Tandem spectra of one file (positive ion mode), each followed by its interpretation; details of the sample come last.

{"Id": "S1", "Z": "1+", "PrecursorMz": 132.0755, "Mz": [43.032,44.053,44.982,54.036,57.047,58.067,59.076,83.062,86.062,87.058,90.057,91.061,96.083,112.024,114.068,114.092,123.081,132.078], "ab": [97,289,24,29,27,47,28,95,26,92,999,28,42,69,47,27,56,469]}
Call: The ion is C4H10N3O2+. A better scan would help confirm this. Much of the strong signal is not assigned to this ion. Retention 28 s.

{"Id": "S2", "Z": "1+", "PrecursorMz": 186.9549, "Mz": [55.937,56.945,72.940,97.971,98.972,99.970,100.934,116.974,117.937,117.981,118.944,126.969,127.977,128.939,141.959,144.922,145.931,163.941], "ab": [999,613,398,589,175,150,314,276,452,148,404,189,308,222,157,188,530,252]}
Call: Reads as inorganic or metal-containing ion. Confidence 0.80. Retention 4 s.

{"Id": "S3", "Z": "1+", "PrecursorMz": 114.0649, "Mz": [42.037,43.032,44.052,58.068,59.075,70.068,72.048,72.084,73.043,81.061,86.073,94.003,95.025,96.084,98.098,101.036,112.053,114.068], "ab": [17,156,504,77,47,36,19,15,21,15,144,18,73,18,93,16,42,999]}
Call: C4H8N3O+; most likely C4H7N3O as [M+H]+. No structure assigned. Retention 30 s.

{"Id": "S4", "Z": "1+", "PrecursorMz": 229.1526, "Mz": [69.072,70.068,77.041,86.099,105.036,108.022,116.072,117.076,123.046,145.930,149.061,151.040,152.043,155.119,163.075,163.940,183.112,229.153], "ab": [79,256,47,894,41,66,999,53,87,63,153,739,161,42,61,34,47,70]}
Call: C11H21N2O3+; most likely C11H20N2O3 as [M+H]+. No structure assigned. Much of the strong signal is not assigned to this ion. Retention 196 s.

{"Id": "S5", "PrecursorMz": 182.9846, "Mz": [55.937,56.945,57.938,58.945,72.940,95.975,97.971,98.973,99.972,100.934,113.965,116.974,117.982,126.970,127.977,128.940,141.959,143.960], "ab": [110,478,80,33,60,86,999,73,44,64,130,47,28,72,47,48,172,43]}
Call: Likely iron adduct ion: FeC5H7N2O2+. Confidence 0.81. Retention 9 s.

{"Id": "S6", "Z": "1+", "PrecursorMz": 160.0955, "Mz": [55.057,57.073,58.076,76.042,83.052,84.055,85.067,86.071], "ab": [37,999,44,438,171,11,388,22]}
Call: Best ion formula, uncertain: C7H14NO3+. A better scan would help confirm this. Much of the strong signal is not assigned to this ion. Retention 194 s.

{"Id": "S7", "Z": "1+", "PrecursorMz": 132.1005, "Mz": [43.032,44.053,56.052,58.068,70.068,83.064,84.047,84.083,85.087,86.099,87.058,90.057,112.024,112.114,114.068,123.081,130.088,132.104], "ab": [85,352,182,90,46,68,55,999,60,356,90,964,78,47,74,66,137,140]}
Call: Best ion formula, uncertain: C6H14NO2+. Much of the strong signal is not assigned to this ion. Retention 54 s.

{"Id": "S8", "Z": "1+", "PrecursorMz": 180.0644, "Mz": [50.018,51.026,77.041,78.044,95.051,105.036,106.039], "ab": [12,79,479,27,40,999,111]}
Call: Best ion formula, uncertain: C9H10NO3+. A better scan would help confirm this. Much of the strong signal is not assigned to this ion. Retention 213 s.

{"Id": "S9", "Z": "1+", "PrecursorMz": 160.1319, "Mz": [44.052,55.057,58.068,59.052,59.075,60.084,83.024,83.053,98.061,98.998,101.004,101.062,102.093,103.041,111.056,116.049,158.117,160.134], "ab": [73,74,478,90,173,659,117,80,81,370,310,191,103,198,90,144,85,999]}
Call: The ion is C8H18NO2+. Much of the strong signal is not assigned to this ion. Retention 41 s.

{"Id": "S10", "Z": "1+", "PrecursorMz": 166.0846, "Mz": [51.026,61.014,76.041,77.041,79.056,84.962,85.031,91.056,93.072,95.052,103.057,105.047,107.051,119.018,120.082,121.086,131.051,147.049], "ab": [47,66,48,232,29,27,21,67,19,37,196,38,71,20,999,74,27,29], "annotation": ["","","","","","","","","","","","","","","C8H10N+ (CH2O2 lost)","","",""]}
Call: C9H12NO2+; most likely C9H11NO2 as [M+H]+. No structure assigned. A better scan would help confirm this. Confidence 0.91. Retention 91 s.

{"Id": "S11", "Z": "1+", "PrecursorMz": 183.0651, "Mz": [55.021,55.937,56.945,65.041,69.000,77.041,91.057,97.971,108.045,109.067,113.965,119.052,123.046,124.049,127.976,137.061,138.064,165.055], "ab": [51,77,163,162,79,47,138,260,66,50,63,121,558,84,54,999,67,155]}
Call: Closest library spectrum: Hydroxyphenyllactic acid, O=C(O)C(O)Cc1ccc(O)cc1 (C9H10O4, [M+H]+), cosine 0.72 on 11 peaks; too weak to name it. Ranked ion formulas (unconfirmed): C9H11O4+, score 0.86. If right, neutral C9H10O4, [M+H]+. Assuming C9H11O4+: fragments: 165.055 C9H9O3+, 137.061 C8H9O2+, 123.046 C7H7O2+. Precursor loses CH2O2 to 137.061, C2H4O2 to 123.046, CH2O2 + H2O to 119.052. Retention 175 s.

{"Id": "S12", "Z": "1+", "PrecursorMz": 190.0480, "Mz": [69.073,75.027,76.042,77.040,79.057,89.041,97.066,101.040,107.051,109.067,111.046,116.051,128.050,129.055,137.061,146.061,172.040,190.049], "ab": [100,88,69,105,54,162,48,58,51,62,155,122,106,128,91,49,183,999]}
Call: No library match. No confident formula. Precursor loses H2O to 172.040, CO2 to 146.061, C2H2O3 to 116.051. Small ions: 111.046 C6H7O2+, 107.051 C7H7O+, 97.066 C6H9O+. Retention 198 s.

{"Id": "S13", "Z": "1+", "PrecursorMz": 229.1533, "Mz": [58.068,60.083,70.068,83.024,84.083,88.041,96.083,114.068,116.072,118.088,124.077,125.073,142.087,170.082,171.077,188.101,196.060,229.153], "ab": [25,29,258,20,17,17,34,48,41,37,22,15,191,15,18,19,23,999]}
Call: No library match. No confident formula. Small ions: 83.024 C3H3N2O+. Retention 65 s.

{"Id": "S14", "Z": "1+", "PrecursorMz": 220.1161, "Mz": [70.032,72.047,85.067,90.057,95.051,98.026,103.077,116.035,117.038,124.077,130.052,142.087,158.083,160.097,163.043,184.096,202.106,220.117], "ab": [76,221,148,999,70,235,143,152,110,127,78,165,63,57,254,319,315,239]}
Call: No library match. No confident formula. Retention 121 s.

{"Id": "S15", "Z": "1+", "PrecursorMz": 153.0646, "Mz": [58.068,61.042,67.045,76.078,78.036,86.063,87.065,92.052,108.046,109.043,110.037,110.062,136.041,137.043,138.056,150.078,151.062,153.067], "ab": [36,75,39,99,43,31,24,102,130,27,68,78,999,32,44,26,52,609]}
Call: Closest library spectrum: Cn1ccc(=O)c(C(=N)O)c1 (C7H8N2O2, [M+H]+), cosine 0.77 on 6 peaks; too weak to name it. Ranked ion formulas (unconfirmed): C7H9N2O2+, score 0.86. If right, neutral C7H8N2O2, [M+H]+. Precursor loses NH3 to 136.041. Retention 53 s.

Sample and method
Sample origin: Mus musculus
Mass spectrometer: impact II
Method: reversed-phase C18, positive mode, Impact II QTOF
Study: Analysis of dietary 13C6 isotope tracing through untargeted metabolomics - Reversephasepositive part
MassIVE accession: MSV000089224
